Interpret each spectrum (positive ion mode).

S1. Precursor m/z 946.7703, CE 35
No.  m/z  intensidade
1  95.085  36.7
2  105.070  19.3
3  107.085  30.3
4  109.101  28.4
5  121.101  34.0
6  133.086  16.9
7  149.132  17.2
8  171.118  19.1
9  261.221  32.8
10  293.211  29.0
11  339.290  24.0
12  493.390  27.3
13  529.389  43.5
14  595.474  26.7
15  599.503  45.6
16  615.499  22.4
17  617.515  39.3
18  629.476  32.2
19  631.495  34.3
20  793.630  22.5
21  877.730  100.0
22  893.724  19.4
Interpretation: Ion formula probably C57H104NO9+. (p = 0.72). Retention 8.0 min.
Peak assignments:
m/z 95.085 C7H11+
m/z 105.070 C8H9+
m/z 107.085 C8H11+
m/z 109.101 C8H13+
m/z 121.101 C9H13+
m/z 149.132 C11H17+
m/z 171.118 C13H15+
m/z 261.221 C18H29O+
m/z 293.211 C18H29O3+
m/z 339.290 C21H39O3+
m/z 493.390 C30H53O5+
m/z 529.389 C33H53O5+
m/z 599.503 C39H67O4+
m/z 615.499 C39H67O5+
m/z 617.515 C39H69O5+
m/z 629.476 C39H65O6+
m/z 631.495 C39H67O6+
m/z 893.724 C57H97O7+ (loss of 2 H2O + NH3)

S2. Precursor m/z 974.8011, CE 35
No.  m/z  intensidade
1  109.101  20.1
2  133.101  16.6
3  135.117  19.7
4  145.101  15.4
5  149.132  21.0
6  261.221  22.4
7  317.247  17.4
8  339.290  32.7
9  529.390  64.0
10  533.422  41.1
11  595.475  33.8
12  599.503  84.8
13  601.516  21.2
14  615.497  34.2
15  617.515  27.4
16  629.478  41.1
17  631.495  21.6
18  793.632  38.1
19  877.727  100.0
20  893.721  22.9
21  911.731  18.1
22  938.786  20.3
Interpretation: Low-mass fragments fit 149.132 C11H17+, 145.101 C11H13+, 135.117 C10H15+, 109.101 C8H13+. Formula: undetermined. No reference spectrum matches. Retention 8.0 min.

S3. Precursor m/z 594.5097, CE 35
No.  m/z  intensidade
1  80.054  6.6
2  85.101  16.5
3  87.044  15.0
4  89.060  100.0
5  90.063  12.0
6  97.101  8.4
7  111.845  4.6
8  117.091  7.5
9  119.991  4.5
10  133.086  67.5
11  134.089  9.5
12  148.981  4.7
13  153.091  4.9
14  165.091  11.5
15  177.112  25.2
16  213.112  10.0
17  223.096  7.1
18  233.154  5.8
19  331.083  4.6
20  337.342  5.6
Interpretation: Low-mass fragments fit 117.091 C6H13O2+, 97.101 C7H13+, 89.060 C4H9O2+, 87.044 C4H7O2+, 85.101 C6H13+. Formula: undetermined. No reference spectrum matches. The spectrum may be mixed. Retention 8.1 min.

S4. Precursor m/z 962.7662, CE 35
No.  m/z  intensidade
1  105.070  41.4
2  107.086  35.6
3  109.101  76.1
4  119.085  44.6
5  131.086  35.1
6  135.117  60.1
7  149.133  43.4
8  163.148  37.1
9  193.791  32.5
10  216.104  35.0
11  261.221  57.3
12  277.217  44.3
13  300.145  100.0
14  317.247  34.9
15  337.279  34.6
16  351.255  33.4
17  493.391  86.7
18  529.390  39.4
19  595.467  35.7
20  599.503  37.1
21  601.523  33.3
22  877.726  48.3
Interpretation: Low-mass fragments fit 163.148 C12H19+, 149.133 C11H17+, 135.117 C10H15+, 131.086 C10H11+, 119.085 C9H11+, 109.101 C8H13+, 107.086 C8H11+, 105.070 C8H9+. Formula: undetermined. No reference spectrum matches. Retention 8.1 min.

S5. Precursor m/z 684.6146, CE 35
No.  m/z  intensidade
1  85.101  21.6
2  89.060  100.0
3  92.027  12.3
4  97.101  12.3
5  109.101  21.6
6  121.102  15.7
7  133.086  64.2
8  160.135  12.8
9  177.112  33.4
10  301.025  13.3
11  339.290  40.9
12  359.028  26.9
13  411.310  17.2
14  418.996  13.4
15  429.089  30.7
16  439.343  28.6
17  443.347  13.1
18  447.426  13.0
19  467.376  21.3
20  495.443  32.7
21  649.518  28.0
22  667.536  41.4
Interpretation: Ion C41H82NO6+, likely [M+NH4]+ of C41H78O6; structure open. A better scan would help confirm this. (p = 0.77) The spectrum may be mixed. Retention 8.1 min.
Peak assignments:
m/z 85.101 C6H13+
m/z 97.101 C7H13+
m/z 109.101 C8H13+
m/z 121.102 C9H13+
m/z 339.290 C21H39O3+

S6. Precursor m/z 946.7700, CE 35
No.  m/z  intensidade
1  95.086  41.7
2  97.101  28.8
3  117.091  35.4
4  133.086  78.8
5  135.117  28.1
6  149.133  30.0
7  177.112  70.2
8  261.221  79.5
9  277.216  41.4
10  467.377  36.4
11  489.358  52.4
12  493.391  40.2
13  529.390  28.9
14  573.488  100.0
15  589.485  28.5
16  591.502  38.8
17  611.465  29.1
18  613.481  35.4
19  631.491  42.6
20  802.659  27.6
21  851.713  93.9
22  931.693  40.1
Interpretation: Ion formula probably C57H104NO9+. A better scan would help confirm this. (p = 0.70). Retention 8.1 min.
Peak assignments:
m/z 95.086 C7H11+
m/z 97.101 C7H13+
m/z 117.091 C6H13O2+
m/z 135.117 C10H15+
m/z 149.133 C11H17+
m/z 261.221 C18H29O+
m/z 277.216 C18H29O2+
m/z 467.377 C31H49NO2+•
m/z 489.358 C30H49O5+
m/z 529.390 C33H53O5+
m/z 573.488 C37H65O4+
m/z 613.481 C39H65O5+
m/z 631.491 C39H67O6+
m/z 851.713 C55H95O6+ (loss of C2H9NO3)

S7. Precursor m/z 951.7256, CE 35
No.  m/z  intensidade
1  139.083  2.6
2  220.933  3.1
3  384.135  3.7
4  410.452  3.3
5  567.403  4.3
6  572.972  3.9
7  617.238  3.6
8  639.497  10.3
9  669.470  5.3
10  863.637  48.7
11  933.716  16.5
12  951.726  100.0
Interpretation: Ion formula probably C57H100NaO9+. Retention 8.1 min.
Peak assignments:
m/z 669.470 C39H66NaO7+
m/z 863.637 C52H88NaO8+ (loss of C5H12O)
m/z 933.716 C57H98NaO8+ (loss of H2O)
m/z 951.726 C57H100NaO9+ (precursor)

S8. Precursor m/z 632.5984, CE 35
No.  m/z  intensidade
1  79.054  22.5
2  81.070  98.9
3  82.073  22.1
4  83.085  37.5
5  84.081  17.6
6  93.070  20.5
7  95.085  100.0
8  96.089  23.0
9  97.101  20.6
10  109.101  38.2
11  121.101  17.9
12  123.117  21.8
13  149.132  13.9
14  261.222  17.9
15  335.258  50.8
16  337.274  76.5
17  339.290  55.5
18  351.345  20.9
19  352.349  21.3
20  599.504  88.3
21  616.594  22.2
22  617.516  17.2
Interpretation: Ion formula C41H78NO3+; adduct and structure open. A better scan would help confirm this. (p = 0.97). Retention 8.1 min.
Peak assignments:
m/z 79.054 C6H7+
m/z 81.070 C6H9+
m/z 83.085 C6H11+
m/z 84.081 C5H10N+
m/z 93.070 C7H9+
m/z 95.085 C7H11+
m/z 97.101 C7H13+
m/z 109.101 C8H13+
m/z 121.101 C9H13+
m/z 123.117 C9H15+
m/z 149.132 C11H17+
m/z 261.222 C18H29O+
m/z 335.258 C21H35O3+
m/z 337.274 C21H37O3+
m/z 339.290 C21H39O3+

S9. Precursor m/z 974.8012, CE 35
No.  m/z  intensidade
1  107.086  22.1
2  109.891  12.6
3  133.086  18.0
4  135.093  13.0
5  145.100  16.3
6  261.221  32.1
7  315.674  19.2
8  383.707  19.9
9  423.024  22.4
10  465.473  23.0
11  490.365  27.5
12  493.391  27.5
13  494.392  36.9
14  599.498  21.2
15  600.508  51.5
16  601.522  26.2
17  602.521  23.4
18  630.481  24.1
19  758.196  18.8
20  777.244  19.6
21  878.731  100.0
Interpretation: Low-mass fragments fit 107.086 C8H11+. Formula: undetermined. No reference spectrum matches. Retention 8.1 min.

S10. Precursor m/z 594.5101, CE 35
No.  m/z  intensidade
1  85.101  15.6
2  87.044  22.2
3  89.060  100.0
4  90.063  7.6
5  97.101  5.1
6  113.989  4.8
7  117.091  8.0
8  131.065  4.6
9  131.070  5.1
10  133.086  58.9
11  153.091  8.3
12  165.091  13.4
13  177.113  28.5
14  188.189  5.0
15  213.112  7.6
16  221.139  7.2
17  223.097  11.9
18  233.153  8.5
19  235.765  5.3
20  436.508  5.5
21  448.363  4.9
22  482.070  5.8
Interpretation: Low-mass fragments fit 165.091 C10H13O2+, 153.091 C9H13O2+, 131.070 C6H11O3+, 117.091 C6H13O2+, 97.101 C7H13+, 89.060 C4H9O2+, 87.044 C4H7O2+, 85.101 C6H13+. Formula: undetermined. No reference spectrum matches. The spectrum may be mixed. Retention 8.1 min.

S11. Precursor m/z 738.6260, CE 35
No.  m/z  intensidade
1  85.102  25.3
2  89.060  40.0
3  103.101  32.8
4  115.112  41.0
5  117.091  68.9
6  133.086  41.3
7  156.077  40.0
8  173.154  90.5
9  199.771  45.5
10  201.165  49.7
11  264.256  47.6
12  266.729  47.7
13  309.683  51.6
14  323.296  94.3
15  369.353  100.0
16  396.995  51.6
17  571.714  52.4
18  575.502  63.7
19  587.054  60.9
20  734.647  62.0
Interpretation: Ion formula probably C44H84NO7+. A better scan would help confirm this. The spectrum may be mixed. Retention 8.1 min.

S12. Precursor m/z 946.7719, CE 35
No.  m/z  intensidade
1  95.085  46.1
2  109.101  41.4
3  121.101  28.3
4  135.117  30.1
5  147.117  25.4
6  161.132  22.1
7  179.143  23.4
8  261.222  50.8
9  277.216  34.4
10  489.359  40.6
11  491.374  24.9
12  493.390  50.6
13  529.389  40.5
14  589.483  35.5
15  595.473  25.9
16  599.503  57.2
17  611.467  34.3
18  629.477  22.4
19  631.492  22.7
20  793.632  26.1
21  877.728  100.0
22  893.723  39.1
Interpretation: Ion formula probably C57H104NO9+. (p = 0.72). Retention 8.1 min.
Peak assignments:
m/z 95.085 C7H11+
m/z 109.101 C8H13+
m/z 121.101 C9H13+
m/z 135.117 C10H15+
m/z 147.117 C11H15+
m/z 161.132 C12H17+
m/z 179.143 C12H19O+
m/z 261.222 C18H29O+
m/z 277.216 C18H29O2+
m/z 489.359 C30H49O5+
m/z 491.374 C30H51O5+
m/z 493.390 C30H53O5+
m/z 529.389 C33H53O5+
m/z 589.483 C37H65O5+
m/z 599.503 C39H67O4+
m/z 629.477 C39H65O6+
m/z 631.492 C39H67O6+
m/z 893.723 C57H97O7+ (loss of 2 H2O + NH3)

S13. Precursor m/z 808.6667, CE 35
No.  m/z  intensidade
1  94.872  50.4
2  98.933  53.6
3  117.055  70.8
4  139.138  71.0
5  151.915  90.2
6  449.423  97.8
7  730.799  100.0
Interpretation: Ion formula probably C48H90NO8+. A better scan would help confirm this. Some main peaks are unassigned, so the spectrum may be mixed. Retention 8.1 min.

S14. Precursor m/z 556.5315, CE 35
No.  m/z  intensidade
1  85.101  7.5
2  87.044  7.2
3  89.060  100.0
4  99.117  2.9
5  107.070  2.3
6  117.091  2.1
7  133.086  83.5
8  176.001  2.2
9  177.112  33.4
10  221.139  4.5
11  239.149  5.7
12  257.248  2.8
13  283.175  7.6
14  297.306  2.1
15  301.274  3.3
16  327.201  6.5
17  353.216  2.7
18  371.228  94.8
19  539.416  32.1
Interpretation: Ion formula probably C34H70NO4+. (p = 0.66). Retention 8.1 min.
Peak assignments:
m/z 85.101 C6H13+
m/z 87.044 C4H7O2+

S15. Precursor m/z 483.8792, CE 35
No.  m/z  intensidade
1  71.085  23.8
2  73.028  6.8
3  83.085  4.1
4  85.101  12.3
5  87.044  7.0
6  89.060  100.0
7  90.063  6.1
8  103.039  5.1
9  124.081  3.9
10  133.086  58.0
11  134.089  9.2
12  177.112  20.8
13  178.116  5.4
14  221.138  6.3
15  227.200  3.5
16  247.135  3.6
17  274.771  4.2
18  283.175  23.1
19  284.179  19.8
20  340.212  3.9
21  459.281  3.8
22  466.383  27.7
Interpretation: Low-mass fragments fit 103.039 C4H7O3+, 89.060 C4H9O2+, 87.044 C4H7O2+, 85.101 C6H13+, 73.028 C3H5O2+, 71.085 C5H11+. Formula: undetermined. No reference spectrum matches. The spectrum may be mixed. Retention 8.1 min.

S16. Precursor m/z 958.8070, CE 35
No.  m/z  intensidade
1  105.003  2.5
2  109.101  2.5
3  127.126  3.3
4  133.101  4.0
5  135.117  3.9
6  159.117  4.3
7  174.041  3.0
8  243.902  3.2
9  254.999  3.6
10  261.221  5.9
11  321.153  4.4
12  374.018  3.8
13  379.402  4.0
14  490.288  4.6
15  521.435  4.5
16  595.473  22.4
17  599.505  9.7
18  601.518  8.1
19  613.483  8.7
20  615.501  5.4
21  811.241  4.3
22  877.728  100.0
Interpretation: Ion formula probably C59H108NO8+. (p = 0.66). Retention 8.2 min.
Peak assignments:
m/z 159.117 C12H15+
m/z 261.221 C18H29O+
m/z 321.153 C14H25O8+
m/z 599.505 C39H67O4+
m/z 601.518 C39H69O4+
m/z 613.483 C39H65O5+
m/z 877.728 C57H97O6+ (loss of C2H11NO2)

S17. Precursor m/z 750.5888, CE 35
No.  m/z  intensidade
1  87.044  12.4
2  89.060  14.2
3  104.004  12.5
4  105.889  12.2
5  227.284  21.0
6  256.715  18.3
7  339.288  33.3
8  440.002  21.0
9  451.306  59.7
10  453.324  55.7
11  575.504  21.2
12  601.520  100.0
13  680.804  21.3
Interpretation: Ion formula probably C44H80NO8+. (p = 0.56). Retention 8.2 min.
Peak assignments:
m/z 87.044 C4H7O2+
m/z 451.306 C26H43O6+
m/z 575.504 C37H67O4+
m/z 601.520 C39H69O4+

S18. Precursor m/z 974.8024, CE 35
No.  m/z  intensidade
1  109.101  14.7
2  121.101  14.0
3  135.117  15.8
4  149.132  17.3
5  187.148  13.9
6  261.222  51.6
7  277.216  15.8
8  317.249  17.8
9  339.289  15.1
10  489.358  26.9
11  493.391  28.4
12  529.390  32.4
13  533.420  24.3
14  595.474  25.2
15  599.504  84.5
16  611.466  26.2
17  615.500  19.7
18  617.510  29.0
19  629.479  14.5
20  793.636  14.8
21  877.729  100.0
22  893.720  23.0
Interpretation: Low-mass fragments fit 149.132 C11H17+, 135.117 C10H15+, 121.101 C9H13+, 109.101 C8H13+. Formula: undetermined. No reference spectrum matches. Retention 8.2 min.

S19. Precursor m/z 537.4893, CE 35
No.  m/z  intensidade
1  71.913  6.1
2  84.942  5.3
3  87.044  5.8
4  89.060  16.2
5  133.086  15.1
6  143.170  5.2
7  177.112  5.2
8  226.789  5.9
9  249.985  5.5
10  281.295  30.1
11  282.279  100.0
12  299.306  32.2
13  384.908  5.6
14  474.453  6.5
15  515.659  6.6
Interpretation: Ion formula C34H65O4+; adduct and structure open. A better scan would help confirm this. Some main peaks are unassigned, so the spectrum may be mixed. The spectrum may be mixed. Retention 8.2 min.

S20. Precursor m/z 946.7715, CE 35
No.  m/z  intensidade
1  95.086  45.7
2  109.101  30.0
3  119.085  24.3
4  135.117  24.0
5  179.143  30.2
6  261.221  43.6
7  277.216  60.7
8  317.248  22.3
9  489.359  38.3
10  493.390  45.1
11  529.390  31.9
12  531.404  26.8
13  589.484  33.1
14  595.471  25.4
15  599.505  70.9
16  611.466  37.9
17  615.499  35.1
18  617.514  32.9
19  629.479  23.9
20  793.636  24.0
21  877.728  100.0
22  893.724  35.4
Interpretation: Ion formula probably C57H104NO9+. (p = 0.72). Retention 8.2 min.
Peak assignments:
m/z 95.086 C7H11+
m/z 109.101 C8H13+
m/z 119.085 C9H11+
m/z 135.117 C10H15+
m/z 179.143 C12H19O+
m/z 261.221 C18H29O+
m/z 277.216 C18H29O2+
m/z 317.248 C21H33O2+
m/z 493.390 C30H53O5+
m/z 529.390 C33H53O5+
m/z 531.404 C33H55O5+
m/z 589.484 C37H65O5+
m/z 599.505 C39H67O4+
m/z 615.499 C39H67O5+
m/z 617.514 C39H69O5+
m/z 629.479 C39H65O6+
m/z 893.724 C57H97O7+ (loss of 2 H2O + NH3)

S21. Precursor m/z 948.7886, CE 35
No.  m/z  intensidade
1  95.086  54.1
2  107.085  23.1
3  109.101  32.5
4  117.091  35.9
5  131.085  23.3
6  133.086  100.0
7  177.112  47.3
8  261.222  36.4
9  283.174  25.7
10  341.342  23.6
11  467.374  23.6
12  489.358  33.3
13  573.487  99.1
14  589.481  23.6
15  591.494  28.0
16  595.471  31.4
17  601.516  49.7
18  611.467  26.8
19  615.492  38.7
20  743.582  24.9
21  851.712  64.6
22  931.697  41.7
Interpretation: Low-mass fragments fit 131.085 C10H11+, 117.091 C6H13O2+, 109.101 C8H13+, 107.085 C8H11+, 95.086 C7H11+. Formula: undetermined. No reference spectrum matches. Retention 8.2 min.

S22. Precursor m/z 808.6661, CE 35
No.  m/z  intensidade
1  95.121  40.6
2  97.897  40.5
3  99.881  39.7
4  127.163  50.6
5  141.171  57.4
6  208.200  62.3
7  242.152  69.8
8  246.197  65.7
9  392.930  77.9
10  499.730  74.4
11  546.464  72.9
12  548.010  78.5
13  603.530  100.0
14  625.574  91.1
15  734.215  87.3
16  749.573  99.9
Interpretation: Ion formula probably C48H90NO8+. A better scan would help confirm this. Some main peaks are unassigned, so the spectrum may be mixed. Retention 8.2 min.

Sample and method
Organism: Homo sapiens
Mass spectrometer: Obitrap ID-X Tribrid
This injection: material: tibial bone; time: 2-10 days (fresh, pre-placement); clinical group: deceased body donor; decomposition stage: Fresh; method: reversed-phase C18, positive ESI, lipidomics
Study: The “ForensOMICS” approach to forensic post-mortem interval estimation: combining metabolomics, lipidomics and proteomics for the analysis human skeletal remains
